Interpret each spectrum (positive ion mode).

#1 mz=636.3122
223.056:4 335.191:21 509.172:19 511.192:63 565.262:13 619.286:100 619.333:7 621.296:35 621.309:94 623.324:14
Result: Ranked ion formulas (unconfirmed): C39H44FN3O2P+ 0.15. Losses from the precursor: NH3 to 619.286. RT = 4.8 min

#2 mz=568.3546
327.078:7[C18H16O4P+] 383.141:16[C22H24O4P+] 439.205:47[C26H32O4P+] 495.265:38[C30H40O4P+ (C4H11N lost)] 551.329:100[C34H48O4P+ (NH3 lost)] 568.358:10[precursor]
Result: Ion C34H51NO4P+, likely [M+NH4]+ of C34H47O4P; structure open. RT = 5.7 min.
Ranked candidates for C34H47O4P [M+NH4]+: 22% bis(2,4-ditert-butylphenyl) phenyl phosphate, CC(C)(C)c1ccc(OP(=O)(Oc2ccccc2)Oc2ccc(C(C)(C)C)cc2C(C)(C)C)c(C(C)(C)C)c1; 12% CC(C)(C)c1ccc(OP(=O)(Oc2ccc(C(C)(C)C)cc2)Oc2ccc(C(C)(C)C)cc2C(C)(C)C)cc1 (in silico); 66% other

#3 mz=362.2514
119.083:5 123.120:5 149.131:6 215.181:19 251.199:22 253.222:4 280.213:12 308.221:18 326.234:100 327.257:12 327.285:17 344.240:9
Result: Ranked ion formulas (unconfirmed): C18H36NO6+ 0.50. The first would be C18H35NO6 as [M+H]+. If C18H36NO6+: assigned ions: 326.234 C18H32NO4+, 308.221 C18H30NO3+, 280.213 C13H30NO5+. Losses from the precursor: 3 H2O to 308.221. RT = 5.4 min

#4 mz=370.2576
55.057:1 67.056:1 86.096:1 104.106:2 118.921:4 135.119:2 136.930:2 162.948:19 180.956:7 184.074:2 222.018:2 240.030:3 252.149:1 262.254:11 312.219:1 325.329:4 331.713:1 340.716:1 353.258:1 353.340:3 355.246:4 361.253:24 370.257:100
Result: By mass alone: 104.106 C5H14NO+, 86.096 C5H12N+. RT = 5.4 min

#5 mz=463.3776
59.064:2 85.107:1 132.055:1 137.062:2 157.108:1 167.071:4[C9H11O3+] 177.091:17[C11H13O2+] 195.031:4 305.203:3 313.018:2 337.352:5 342.013:4 342.045:6 399.348:1 399.374:3 401.193:2 403.350:5 417.363:3 427.350:7 427.370:2 428.354:5 430.085:2 445.339:2 445.366:34[C29H49O3+ (H2O lost)] 445.386:10 446.132:6 446.380:1 463.379:100[precursor]
Result: Ion C29H51O4+, likely [M+H]+ of C29H50O4; structure open. RT = 5.1 min.
Ranked candidates for C29H50O4 [M+H]+: 40% Alpha-Tocospiro A, CC(=O)C1(O)C(C)=C(C)C(=O)C12CCC(C)(CCCC(C)CCCC(C)CCCC(C)C)O2; 8% CC(=O)C12OC(C)(CCCC(C)CCCC(C)CCCC(C)C)CCC1(O)C(=O)C(C)=C2C; 7% CC1=C2CCC(C)(CCCC(C)CCCC(C)CCCC(C)C)OC23OC3(C)C(C)(O)C1=O; 45% other

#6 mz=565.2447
215.143:3 223.052:14[C11H12O3P+] 241.062:2 271.204:4[C19H27O+] 279.114:10 297.123:2 335.176:5 397.061:4[C17H19O7P2+] 453.121:17[C21H27O7P2+] 509.184:69[C25H35O7P2+ (C4H8 lost)] 565.247:100[precursor]
Result: Tentative composition C29H43O7P2+. RT = 4.8 min

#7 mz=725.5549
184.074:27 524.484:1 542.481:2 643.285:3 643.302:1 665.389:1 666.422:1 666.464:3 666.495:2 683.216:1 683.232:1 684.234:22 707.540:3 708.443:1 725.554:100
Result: Ion C41H78N2O6P+, likely [M+H]+ of C41H77N2O6P; structure open. RT = 5.1 min

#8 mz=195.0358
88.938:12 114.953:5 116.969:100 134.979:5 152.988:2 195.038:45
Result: Likely inorganic or metal-containing ion. RT = 5.4 min

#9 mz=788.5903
184.074:14[C5H15NO4P+] 730.538:100[C40H77NO8P+ (C2H6N2 lost)] 788.596:34[precursor]
Result: Tentative composition C42H83N3O8P+. RT = 5.8 min.
Ranked candidates for C42H82N3O8P [M+H]+: 14% CCCCCCCCCCCCCCCC(=O)OCC(COP(=O)([O-])OCC[N+](C)(C)C)OC(=O)CCCCCCCCCCCCC1(CCCC)N=N1; 5% CCCCCCCCCCCCCCCCCC(=O)OCC(COP(=O)([O-])OCC[N+](C)(C)C)OC(=O)CCCCCCCCCCC1(CCCC)N=N1; 3% CCCCCCCCCCCCCCCCCC(=O)OCC(COP(=O)([O-])OCC[N+](C)(C)C)OC(=O)CCCCC1(CCCCCCCCCC)N=N1; 78% other

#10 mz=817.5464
163.112:7[C11H15O+] 179.105:2 184.073:3[C7H10N3O3+] 195.036:2 219.175:14[C15H23O+] 364.187:2 470.227:6[C25H32N3O6+] 503.294:2 526.286:3 576.273:14[C32H38N3O7+] 614.310:1 632.334:25[C36H46N3O7+] 688.397:61[C40H54N3O7+] 697.521:3 713.498:1 731.499:1 744.459:20[C44H62N3O7+ (C4H11N lost)] 757.535:2 759.580:3 800.520:7[C48H70N3O7+ (NH3 lost)] 817.551:100[precursor]
Result: Tentative composition C48H73N4O7+. A better scan would help confirm this. RT = 5.2 min

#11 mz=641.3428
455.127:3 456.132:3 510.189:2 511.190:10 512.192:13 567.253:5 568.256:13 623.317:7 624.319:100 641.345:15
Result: Ranked ion formulas (unconfirmed): C39H44F3N4O+ 0.11. Losses from the precursor: NH3 to 624.319. RT = 4.9 min

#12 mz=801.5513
219.174:100[C15H23O+] 728.463:2 784.526:17[C48H70N3O6+ (NH3 lost)] 801.553:86[precursor]
Result: Tentatively Irganox 3114, CC(C)(C)c1cc(Cn2c(=O)n(Cc3cc(C(C)(C)C)c(O)c(C(C)(C)C)c3)c(=O)n(Cc3cc(C(C)(C)C)c(O)c(C(C)(C)C)c3)c2=O)cc(C(C)(C)C)c1O (C48H69N3O6, [M+NH4]+). Class: Benzene and substituted derivatives. RT = 5.9 min.
Ranked candidates for C48H69N3O6 [M+NH4]+: 65% Irganox 3114, CC(C)(C)c1cc(Cn2c(=O)n(Cc3cc(C(C)(C)C)c(O)c(C(C)(C)C)c3)c(=O)n(Cc3cc(C(C)(C)C)c(O)c(C(C)(C)C)c3)c2=O)cc(C(C)(C)C)c1O; 35% other

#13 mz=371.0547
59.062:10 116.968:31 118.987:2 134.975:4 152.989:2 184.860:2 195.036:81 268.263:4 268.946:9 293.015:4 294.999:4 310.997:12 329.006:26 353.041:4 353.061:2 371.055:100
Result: Likely metal adduct ion. RT = 5.3 min

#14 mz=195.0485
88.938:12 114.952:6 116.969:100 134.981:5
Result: Likely inorganic or metal-containing ion. RT = 5.1 min

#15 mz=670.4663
119.086:18[C9H11+] 385.297:2 519.366:4 533.377:2 653.440:100[C40H61O7+ (NH3 lost)] 670.468:43[precursor]
Result: Ion C40H64NO7+, likely [M+NH4]+ of C40H60O7; structure open. A better scan would help confirm this. RT = 5.5 min.
Ranked candidates for C40H60O7 [M+NH4]+: 27% CCCCCCCCCCCCCCCCCC(=O)OCC(O)C1OC(c2ccc(C)cc2)OC2COC(c3ccc(C)cc3)OC21; 73% other

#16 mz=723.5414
540.475:20 664.466:29[C36H68NNaO6P+ (C3H9N lost)] 723.540:100[precursor]
Result: Tentatively the lipid SM 34:2;O2 (C39H77N2O6P, [M+Na]+). RT = 5.4 min

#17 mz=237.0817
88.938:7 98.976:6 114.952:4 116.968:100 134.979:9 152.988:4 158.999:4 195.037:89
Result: Likely calcium adduct ion: CaC8H21O3S+. RT = 5.2 min

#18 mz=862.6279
184.073:3 252.270:2 264.269:22[C18H34N+] 282.282:3 490.496:3 502.499:13[C34H64NO+] 504.511:3 520.508:91[C34H66NO2+] 538.517:18[C34H68NO3+] 682.560:6[C40H76NO7+] 802.548:20[C43H78O13+•] 804.552:29[C42H78NO13+ (C4H10 lost)] 844.613:96[C46H86NO12+ (H2O lost)] 862.624:100[precursor]
Result: Tentatively the lipid Hex2Cer 34:1;O2 (C46H87NO13, [M+H]+). RT = 6.0 min

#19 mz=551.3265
327.077:23[C18H16O4P+] 383.142:31[C22H24O4P+] 439.205:79[C26H32O4P+] 495.266:52[C30H40O4P+ (C4H8 lost)] 551.330:100[precursor]
Result: Tentatively bis(2,4-ditert-butylphenyl) phenyl phosphate, CC(C)(C)c1ccc(OP(=O)(Oc2ccccc2)Oc2ccc(C(C)(C)C)cc2C(C)(C)C)c(C(C)(C)C)c1 (C34H47O4P, [M+H]+). Class: Organic phosphoric acids and derivatives. RT = 5.7 min.
Ranked candidates for C34H47O4P [M+H]+: 55% bis(2,4-ditert-butylphenyl) phenyl phosphate, CC(C)(C)c1ccc(OP(=O)(Oc2ccccc2)Oc2ccc(C(C)(C)C)cc2C(C)(C)C)c(C(C)(C)C)c1; 45% other

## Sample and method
Source: Homo sapiens
This injection: method: positive mode; treatment: before aromatase inhibitor therapy; material: serum; clinical group: stopped therapy within 6 months due to arthralgia; time: baseline
Data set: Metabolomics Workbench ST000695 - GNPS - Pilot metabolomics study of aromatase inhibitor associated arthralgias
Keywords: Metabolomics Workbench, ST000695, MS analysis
